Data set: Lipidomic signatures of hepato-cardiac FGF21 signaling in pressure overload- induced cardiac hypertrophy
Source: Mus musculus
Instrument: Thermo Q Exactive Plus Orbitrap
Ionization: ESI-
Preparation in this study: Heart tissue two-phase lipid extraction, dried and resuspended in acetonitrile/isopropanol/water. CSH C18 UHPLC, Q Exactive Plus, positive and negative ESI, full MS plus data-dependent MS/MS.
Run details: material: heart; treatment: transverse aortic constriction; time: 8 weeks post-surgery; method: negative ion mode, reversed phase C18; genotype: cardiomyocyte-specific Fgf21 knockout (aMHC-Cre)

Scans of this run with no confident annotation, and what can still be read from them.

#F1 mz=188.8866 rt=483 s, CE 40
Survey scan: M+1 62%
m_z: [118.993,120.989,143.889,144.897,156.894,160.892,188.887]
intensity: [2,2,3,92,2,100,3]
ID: Likely inorganic or metal-containing ion. (p = 0.80)

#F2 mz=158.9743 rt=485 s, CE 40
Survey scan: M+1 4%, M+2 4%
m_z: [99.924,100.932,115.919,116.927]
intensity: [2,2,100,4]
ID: Likely inorganic or metal-containing ion. (p = 0.80)

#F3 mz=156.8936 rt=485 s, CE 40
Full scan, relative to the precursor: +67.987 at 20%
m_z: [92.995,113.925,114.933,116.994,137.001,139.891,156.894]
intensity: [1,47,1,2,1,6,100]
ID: Likely inorganic or metal-containing ion. (p = 0.80)

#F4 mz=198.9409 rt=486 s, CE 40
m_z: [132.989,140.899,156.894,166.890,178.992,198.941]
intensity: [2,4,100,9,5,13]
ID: Likely inorganic or metal-containing ion. (p = 0.80)

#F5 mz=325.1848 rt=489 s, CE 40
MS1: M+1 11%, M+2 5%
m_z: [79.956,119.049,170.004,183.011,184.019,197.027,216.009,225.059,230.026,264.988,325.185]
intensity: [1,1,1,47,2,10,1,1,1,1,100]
annotation: [null,null,null,"C8H7O3S-",null,"C9H9O3S-",null,null,null,null,"C18H29O3S- precursor"]
ID: Tentatively 4-dodecan-6-ylbenzenesulfonic acid, CCCCCCC(CCCCC)c1ccc(S(=O)(=O)O)cc1 or a related isomer (C18H30O3S, [M-H]-). (p = 0.52).
Possible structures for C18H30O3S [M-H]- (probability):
  4-dodecan-3-ylbenzenesulfonic acid, CCCCCCCCCC(CC)c1ccc(S(=O)(=O)O)cc1, p=0.30
  4-dodecan-2-ylbenzenesulfonic acid, CCCCCCCCCCC(C)c1ccc(S(=O)(=O)O)cc1, p=0.09
  4-dodecan-6-ylbenzenesulfonic acid, CCCCCCC(CCCCC)c1ccc(S(=O)(=O)O)cc1, p=0.03
  4-(4,6,8-trimethylnonan-3-yl)benzenesulfonic acid, CCC(c1ccc(S(=O)(=O)O)cc1)C(C)CC(C)CC(C)C, p=0.03
  not listed, p=0.55

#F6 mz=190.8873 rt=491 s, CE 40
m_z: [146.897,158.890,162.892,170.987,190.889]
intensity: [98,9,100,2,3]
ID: Likely inorganic or metal-containing ion. (p = 0.80)

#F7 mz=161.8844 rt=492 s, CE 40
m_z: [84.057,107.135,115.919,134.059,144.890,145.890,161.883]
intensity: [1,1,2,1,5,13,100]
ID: Likely inorganic or metal-containing ion. (p = 0.80) The spectrum may be mixed.

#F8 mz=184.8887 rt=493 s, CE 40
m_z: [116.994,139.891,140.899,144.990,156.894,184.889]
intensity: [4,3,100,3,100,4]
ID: Likely inorganic or metal-containing ion. (p = 0.80)

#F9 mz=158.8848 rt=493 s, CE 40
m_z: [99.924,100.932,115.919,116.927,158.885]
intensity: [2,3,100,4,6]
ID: Likely inorganic or metal-containing ion. (p = 0.80) The spectrum may be mixed.

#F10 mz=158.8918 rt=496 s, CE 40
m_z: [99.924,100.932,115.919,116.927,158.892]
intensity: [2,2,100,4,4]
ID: Likely inorganic or metal-containing ion. (p = 0.80) The spectrum may be mixed.

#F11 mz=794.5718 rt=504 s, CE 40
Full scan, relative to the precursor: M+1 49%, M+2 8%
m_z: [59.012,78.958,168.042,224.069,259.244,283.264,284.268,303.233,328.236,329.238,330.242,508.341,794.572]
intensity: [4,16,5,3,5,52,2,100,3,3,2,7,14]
annotation: [null,null,"C4H11NO4P-",null,"C19H31-","C18H35O2-",null,"C20H31O2-",null,null,null,"C25H51NO7P-","C45H81NO8P- precursor"]
ID: Likely formula C45H82NO8P ([M-H]-, ion C45H81NO8P-). (p = 0.97).
Possible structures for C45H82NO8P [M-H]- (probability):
  PE-NMe2(18:0/20:4(5Z,8Z,11Z,14Z)), CCCCCC=CCC=CCC=CCC=CCCCC(=O)OC(COC(=O)CCCCCCCCCCCCCCCCC)COP(=O)(O)OCCN(C)C, p=0.30
  PE-NMe2(20:4(8Z,11Z,14Z,17Z)/18:0), CCC=CCC=CCC=CCC=CCCCCCCC(=O)OCC(COP(=O)(O)OCCN(C)C)OC(=O)CCCCCCCCCCCCCCCCC, p=0.10
  not listed, p=0.60

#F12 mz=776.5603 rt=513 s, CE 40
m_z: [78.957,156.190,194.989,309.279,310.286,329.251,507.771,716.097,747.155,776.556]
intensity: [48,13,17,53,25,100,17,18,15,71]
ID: Best ion formula, uncertain: C45H79NO7P-.

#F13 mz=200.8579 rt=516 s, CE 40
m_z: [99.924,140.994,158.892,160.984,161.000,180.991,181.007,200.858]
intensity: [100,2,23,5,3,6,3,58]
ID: Likely inorganic or metal-containing ion. (p = 0.80)

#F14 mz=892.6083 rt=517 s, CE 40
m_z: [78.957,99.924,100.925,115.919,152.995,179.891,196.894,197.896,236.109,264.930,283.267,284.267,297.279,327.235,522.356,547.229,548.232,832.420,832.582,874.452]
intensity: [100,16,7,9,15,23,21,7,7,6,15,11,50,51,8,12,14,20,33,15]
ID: The ion is C50H87NO10P-. Much of the strong signal is not assigned to this ion. The spectrum may be mixed.

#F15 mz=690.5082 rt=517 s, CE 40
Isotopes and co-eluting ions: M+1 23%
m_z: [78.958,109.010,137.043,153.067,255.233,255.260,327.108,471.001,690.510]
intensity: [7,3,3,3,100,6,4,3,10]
annotation: [null,null,null,null,"C16H31O2-",null,null,null,"C37H73NO8P- precursor"]
ID: Likely formula C37H74NO8P ([M-H]-, ion C37H73NO8P-). (p = 0.86)

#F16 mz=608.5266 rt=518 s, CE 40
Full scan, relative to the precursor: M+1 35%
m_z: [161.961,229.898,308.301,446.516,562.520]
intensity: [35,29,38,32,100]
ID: The ion is C37H70NO5-.
